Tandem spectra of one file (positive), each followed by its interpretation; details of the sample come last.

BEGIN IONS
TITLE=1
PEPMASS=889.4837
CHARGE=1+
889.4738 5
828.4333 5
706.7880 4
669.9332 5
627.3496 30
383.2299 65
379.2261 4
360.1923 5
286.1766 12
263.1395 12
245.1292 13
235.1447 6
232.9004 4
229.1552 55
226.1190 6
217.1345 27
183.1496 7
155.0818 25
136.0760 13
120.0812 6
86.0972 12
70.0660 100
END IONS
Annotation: [M+H]+ of C46H64N8O10; a weak lead is CCC(C)C(NC(=O)C1CCCN1C(=O)CNC(=O)C1CCCN1C(=O)C(Cc1ccccc1)NC(=O)C1CCCN1C(=O)C(Cc1ccc(O)cc1)NC(=O)C(N)C(C)C)C(=O)O or something close to it. Likely class: Carboxylic acids and derivatives. tR 12.3 min.
Fragment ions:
70.0660 C4H8N+
86.0972 C5H12N+
120.0812 C8H10N+
136.0760 C8H10NO+
155.0818 C7H11N2O2+
183.1496 C10H19N2O+
217.1345 C13H17N2O+
226.1190 C10H16N3O3+
229.1552 C11H21N2O3+
235.1447 C13H19N2O2+
245.1292 C14H17N2O2+
263.1395 C14H19N2O3+
286.1766 C13H24N3O4+
360.1923 C19H26N3O4+
828.4333 C44H58N7O9+
Candidates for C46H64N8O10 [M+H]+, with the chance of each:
CCC(C)C(NC(=O)C1CCCN1C(=O)CNC(=O)C1CCCN1C(=O)C(Cc1ccccc1)NC(=O)C1CCCN1C(=O)C(Cc1ccc(O)cc1)NC(=O)C(N)C(C)C)C(=O)O 0.23
CCC(C)C(NC(=O)C1CCCN1C(=O)CNC(=O)C1CCCN1C(=O)C(Cc1ccccc1)NC(=O)C1CCCN1C(=O)C(NC(=O)C(N)Cc1ccc(O)cc1)C(C)C)C(=O)O (in silico) 0.03
something else 0.74

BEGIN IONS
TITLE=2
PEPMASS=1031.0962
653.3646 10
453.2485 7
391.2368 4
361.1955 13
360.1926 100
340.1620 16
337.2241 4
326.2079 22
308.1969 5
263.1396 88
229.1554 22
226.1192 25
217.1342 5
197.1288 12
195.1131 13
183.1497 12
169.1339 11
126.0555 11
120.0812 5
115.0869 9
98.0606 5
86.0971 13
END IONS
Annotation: Small ions: 169.1339 C9H17N2O+, 126.0555 C6H8NO2+, 115.0869 C5H11N2O+, 98.0606 C5H8NO+, 86.0971 C5H12N+. tR 12.4 min.

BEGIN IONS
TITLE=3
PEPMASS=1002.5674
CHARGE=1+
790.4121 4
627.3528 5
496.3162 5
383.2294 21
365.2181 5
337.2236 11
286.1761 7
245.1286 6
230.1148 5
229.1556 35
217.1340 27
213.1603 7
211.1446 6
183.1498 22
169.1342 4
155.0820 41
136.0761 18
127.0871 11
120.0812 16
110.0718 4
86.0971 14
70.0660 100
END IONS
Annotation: C52H76N9O11+; most likely C52H75N9O11 as [M+H]+. No structure assigned. tR 12.4 min.
Fragment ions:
70.0660 C4H8N+
86.0971 C5H12N+
110.0718 C5H8N3+
120.0812 C8H10N+
127.0871 C6H11N2O+
136.0761 C8H10NO+
155.0820 C7H11N2O2+
169.1342 C9H17N2O+
183.1498 C10H19N2O+
211.1446 C11H19N2O2+
213.1603 C11H21N2O2+
217.1340 C13H17N2O+
229.1556 C11H21N2O3+
245.1286 C14H17N2O2+
337.2236 C16H33O7+
365.2181 C17H33O8+
790.4121 C36H56N9O11+

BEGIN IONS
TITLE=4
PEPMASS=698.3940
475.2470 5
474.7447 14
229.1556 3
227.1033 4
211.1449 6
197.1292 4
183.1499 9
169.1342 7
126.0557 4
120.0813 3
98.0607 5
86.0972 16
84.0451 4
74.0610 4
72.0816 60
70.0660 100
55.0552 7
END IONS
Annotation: Small ions: 169.1342 C9H17N2O+, 86.0972 C5H12N+. tR 12.5 min.

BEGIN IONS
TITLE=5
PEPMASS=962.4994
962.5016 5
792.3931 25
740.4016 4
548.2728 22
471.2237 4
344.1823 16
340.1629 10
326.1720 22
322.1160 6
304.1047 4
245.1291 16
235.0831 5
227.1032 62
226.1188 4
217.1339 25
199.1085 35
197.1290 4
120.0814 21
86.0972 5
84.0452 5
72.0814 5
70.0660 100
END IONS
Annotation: C48H68N9O12+; most likely C48H67N9O12 as [M+H]+. No structure assigned. tR 12.6 min.
Fragment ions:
70.0660 C4H8N+
72.0814 C4H10N+
84.0452 C4H6NO+
86.0972 C5H12N+
120.0814 C8H10N+
197.1290 C10H17N2O2+
199.1085 C9H15N2O3+
217.1339 C13H17N2O+
227.1032 C10H15N2O4+
235.0831 C10H11N4O3+
245.1291 C14H17N2O2+
322.1160 C13H16N5O5+
326.1720 C15H24N3O5+
340.1629 C14H22N5O5+
344.1823 C15H26N3O6+
471.2237 C23H35O10+
792.3931 C35H54N9O12+
962.5016 C48H68N9O12+ (precursor)
Candidates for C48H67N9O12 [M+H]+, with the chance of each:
CC(NC(=O)C(N)C(C)C)C(=O)N1CCCC1C(=O)NC(Cc1ccccc1)C(=O)N1CCCC1C(=O)NC(CCC(=O)O)C(=O)NC(C(=O)NC(Cc1ccccc1)C(=O)NCC(=O)O)C(C)C (in silico) 0.10
something else 0.90

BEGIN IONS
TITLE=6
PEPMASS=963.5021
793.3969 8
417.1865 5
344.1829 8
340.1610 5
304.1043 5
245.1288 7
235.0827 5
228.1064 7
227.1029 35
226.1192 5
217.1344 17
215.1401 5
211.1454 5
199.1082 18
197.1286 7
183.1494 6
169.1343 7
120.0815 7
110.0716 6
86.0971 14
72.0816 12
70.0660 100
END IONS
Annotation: C48H68N9O12+; most likely C48H67N9O12 as [M+H]+. No structure assigned. The selected precursor is its M+1 isotope peak. tR 12.6 min.

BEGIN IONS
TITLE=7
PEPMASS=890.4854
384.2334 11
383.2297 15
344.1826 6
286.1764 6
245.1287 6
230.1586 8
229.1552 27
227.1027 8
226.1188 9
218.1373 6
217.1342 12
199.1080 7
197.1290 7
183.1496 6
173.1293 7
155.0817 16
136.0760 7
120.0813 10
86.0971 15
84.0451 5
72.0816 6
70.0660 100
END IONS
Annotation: Best ion formula, uncertain: C46H65N8O10+. The selected precursor is its M+1 isotope peak. tR 12.7 min.

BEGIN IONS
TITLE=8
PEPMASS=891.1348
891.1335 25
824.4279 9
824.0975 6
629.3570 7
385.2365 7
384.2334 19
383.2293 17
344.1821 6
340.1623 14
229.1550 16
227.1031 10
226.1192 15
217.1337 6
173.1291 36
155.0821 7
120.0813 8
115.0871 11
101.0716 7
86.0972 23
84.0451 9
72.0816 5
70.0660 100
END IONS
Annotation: Small ions: 173.1291 C8H17N2O2+, 155.0821 C7H11N2O2+, 120.0813 C8H10N+, 115.0871 C5H11N2O+, 101.0716 C4H9N2O+, 86.0972 C5H12N+, 84.0451 C4H6NO+. tR 12.7 min.

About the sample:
Species: Pseudomonas frederiksbergensis
Acquired on: Q Exactive
Study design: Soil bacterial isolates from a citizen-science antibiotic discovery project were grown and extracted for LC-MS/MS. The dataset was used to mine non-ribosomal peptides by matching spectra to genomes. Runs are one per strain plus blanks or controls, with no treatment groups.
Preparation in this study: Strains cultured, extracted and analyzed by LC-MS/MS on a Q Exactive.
Strain: OS210
Project: Tiny Earth JGI strains Batch 1
Tags: Tiny Earth, JGI, Antibiotic Discovery
